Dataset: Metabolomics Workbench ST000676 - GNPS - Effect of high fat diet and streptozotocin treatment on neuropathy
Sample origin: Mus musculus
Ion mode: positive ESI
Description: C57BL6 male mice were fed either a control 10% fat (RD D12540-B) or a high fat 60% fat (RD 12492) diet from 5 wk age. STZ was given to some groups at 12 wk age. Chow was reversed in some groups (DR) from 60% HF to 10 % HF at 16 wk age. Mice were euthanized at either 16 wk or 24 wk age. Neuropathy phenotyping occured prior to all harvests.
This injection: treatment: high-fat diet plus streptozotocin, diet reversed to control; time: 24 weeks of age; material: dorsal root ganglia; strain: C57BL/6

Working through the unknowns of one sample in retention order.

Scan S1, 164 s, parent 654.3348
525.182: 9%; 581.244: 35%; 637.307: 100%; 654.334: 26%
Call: Tentatively CC(C)(C)c1ccc(OP2(=O)OCC3(CO2)COP(=O)(Oc2ccc(C(C)(C)C)cc2C(C)(C)C)OC3)c(C(C)(C)C)c1 (C33H50O8P2, [M+NH4]+).
Structure candidates for C33H50O8P2 [M+NH4]+, most likely first: CC(C)(C)c1ccc(OP2(=O)OCC3(CO2)COP(=O)(Oc2ccc(C(C)(C)C)cc2C(C)(C)C)OC3)c(C(C)(C)C)c1 (0.63); something else (0.37)
Fragment ions: m/z 525.182 C25H35O8P2+ loss of C8H19N; m/z 581.244 C29H43O8P2+ loss of C4H11N; m/z 637.307 C33H51O8P2+ loss of NH3; m/z 654.334 C33H54NO8P2+ (precursor)

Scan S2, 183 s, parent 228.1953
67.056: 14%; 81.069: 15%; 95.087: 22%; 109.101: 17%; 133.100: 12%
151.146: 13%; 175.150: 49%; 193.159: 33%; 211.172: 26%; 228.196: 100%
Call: Ion formula C13H26NO2+; adduct and structure open. This scan alone may not settle the call.

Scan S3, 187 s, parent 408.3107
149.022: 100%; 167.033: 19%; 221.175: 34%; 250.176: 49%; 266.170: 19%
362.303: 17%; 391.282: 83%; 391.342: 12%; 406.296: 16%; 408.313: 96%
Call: Likely formula C24H38O4 ([M+NH4]+, ion C24H42NO4+).

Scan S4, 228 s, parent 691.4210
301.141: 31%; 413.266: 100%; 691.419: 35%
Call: Ion formula C40H60NaO8+; adduct and structure open. This scan alone may not settle the call.
Fragment ions: m/z 301.141 C16H22NaO4+; m/z 691.419 C40H60NaO8+ (precursor)

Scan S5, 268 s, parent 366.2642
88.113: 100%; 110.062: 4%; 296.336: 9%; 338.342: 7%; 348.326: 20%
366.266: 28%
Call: Fragments with one fitting formula: 88.113 C5H14N+. Tentative formulas, best first: C21H36NO4+ (42% of fragment height).

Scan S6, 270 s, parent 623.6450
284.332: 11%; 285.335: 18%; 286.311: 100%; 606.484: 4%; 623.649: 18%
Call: Tentative formulas, best first: C40H83N2O2+ (55% of fragment height).

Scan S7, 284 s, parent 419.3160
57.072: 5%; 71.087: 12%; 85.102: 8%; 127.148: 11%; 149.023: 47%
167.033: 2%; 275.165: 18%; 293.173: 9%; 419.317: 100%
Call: Likely Diisononyl phthalate, CC(C)CCCCCCOC(=O)c1ccccc1C(=O)OCCCCCCC(C)C or a close isomer (C26H42O4, [M+H]+).
Structure candidates for C26H42O4 [M+H]+, most likely first: Diisononyl phthalate, CC(C)CCCCCCOC(=O)c1ccccc1C(=O)OCCCCCCC(C)C (0.76); Bis(3,5,5-trimethylhexyl) phthalate, CC(CCOC(=O)c1ccccc1C(=O)OCCC(C)CC(C)(C)C)CC(C)(C)C (0.08); something else (0.16)
Fragment ions: m/z 85.102 C6H13+; m/z 127.148 C9H19+; m/z 149.023 C8H5O3+; m/z 167.033 C8H7O4+; m/z 275.165 C17H23O3+ loss of C9H20O; m/z 293.173 C17H25O4+ loss of C9H18; m/z 419.317 C26H43O4+ (precursor)

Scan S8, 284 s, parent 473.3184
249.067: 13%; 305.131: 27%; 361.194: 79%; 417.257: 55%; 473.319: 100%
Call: Best ion formula, uncertain: C29H46O3P+.
Structure candidates for C29H45O3P [M+H]+, most likely first: CC(C)(C)c1ccc(OP(C)(=O)Oc2ccc(C(C)(C)C)cc2C(C)(C)C)c(C(C)(C)C)c1 (0.30); bis(2,4-ditert-butylphenyl) methyl phosphite, COP(Oc1ccc(C(C)(C)C)cc1C(C)(C)C)Oc1ccc(C(C)(C)C)cc1C(C)(C)C (0.11); Cc1cc(C(C)(C)C)c(OP(O)Oc2ccc(C(C)(C)C)cc2C(C)(C)C)c(C(C)(C)C)c1 (0.04); Cc1cc(C(C)(C)C)cc(C(C)(C)C)c1OP(O)Oc1ccc(C(C)(C)C)cc1C(C)(C)C (0.03); something else (0.52)
Fragment ions: m/z 249.067 C13H14O3P+; m/z 305.131 C17H22O3P+ loss of C12H24; m/z 361.194 C21H30O3P+ loss of C8H16; m/z 417.257 C25H38O3P+ loss of C4H8; m/z 473.319 C29H46O3P+ (precursor)

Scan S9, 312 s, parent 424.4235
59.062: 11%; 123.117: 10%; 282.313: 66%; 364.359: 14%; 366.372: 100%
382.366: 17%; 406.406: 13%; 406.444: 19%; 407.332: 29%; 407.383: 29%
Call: Fragments with one fitting formula: 123.117 C9H15+.

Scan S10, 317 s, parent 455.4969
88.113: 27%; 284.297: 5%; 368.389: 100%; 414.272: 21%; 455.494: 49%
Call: Fragments with one fitting formula: 88.113 C5H14N+. Tentative formulas, best first: C29H63N2O+ (50% of fragment height).

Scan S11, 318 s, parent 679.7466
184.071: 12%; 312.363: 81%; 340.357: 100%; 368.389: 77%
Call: Tentative formulas, best first: C45H95N2O+ (86% of fragment height).

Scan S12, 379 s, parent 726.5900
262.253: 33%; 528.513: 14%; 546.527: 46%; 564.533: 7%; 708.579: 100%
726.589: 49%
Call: A weak lead: HexCer 36:2;O2, C42H79NO8, [M+H]+.
Fragment ions: m/z 262.253 C18H32N+; m/z 528.513 C36H66NO+ loss of C6H14O7; m/z 546.527 C36H68NO2+ loss of C6H12O6; m/z 564.533 C36H70NO3+ loss of C6H10O5; m/z 708.579 C42H78NO7+ loss of H2O; m/z 726.589 C42H80NO8+ (precursor)

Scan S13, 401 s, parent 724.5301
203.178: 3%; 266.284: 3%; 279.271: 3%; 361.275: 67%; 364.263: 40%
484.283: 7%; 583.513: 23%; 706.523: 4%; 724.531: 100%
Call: A weak lead: PE O-36:5, C41H74NO7P, [M+H]+.
Fragment ions: m/z 203.178 C15H23+; m/z 266.284 C18H36N+; m/z 361.275 C23H37O3+; m/z 484.283 C25H43NO6P+; m/z 724.531 C41H75NO7P+ (precursor)

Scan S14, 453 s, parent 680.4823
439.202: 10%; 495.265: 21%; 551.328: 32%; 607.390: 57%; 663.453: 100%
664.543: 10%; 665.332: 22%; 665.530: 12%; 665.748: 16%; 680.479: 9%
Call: Tentatively Tris(2,4-di-tert-butylphenyl)phosphate, CC(C)(C)c1ccc(OP(=O)(Oc2ccc(C(C)(C)C)cc2C(C)(C)C)Oc2ccc(C(C)(C)C)cc2C(C)(C)C)c(C(C)(C)C)c1 (C42H63O4P, [M+NH4]+). Likely class: Organic phosphoric acids and derivatives.
Structure candidates for C42H63O4P [M+NH4]+, most likely first: Tris(2,4-di-tert-butylphenyl)phosphate, CC(C)(C)c1ccc(OP(=O)(Oc2ccc(C(C)(C)C)cc2C(C)(C)C)Oc2ccc(C(C)(C)C)cc2C(C)(C)C)c(C(C)(C)C)c1 (0.59); tris(3,5-ditert-butylphenyl) phosphate, CC(C)(C)c1cc(OP(=O)(Oc2cc(C(C)(C)C)cc(C(C)(C)C)c2)Oc2cc(C(C)(C)C)cc(C(C)(C)C)c2)cc(C(C)(C)C)c1 (0.04); something else (0.37)
Fragment ions: m/z 439.202 C26H32O4P+; m/z 495.265 C30H40O4P+ loss of C12H27N; m/z 551.328 C34H48O4P+ loss of C8H19N; m/z 607.390 C38H56O4P+ loss of C4H11N; m/z 663.453 C42H64O4P+ loss of NH3; m/z 680.479 C42H67NO4P+ (precursor)

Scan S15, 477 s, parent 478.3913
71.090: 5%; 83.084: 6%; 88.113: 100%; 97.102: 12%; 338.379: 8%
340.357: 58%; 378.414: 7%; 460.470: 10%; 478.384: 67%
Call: Best ion formula, uncertain: C29H52NO4+. This scan alone may not settle the call.
Fragment ions: m/z 88.113 C5H14N+; m/z 338.379 C23H48N+ loss of C6H4O4; m/z 340.357 C22H46NO+ loss of C7H6O3; m/z 478.384 C29H52NO4+ (precursor)
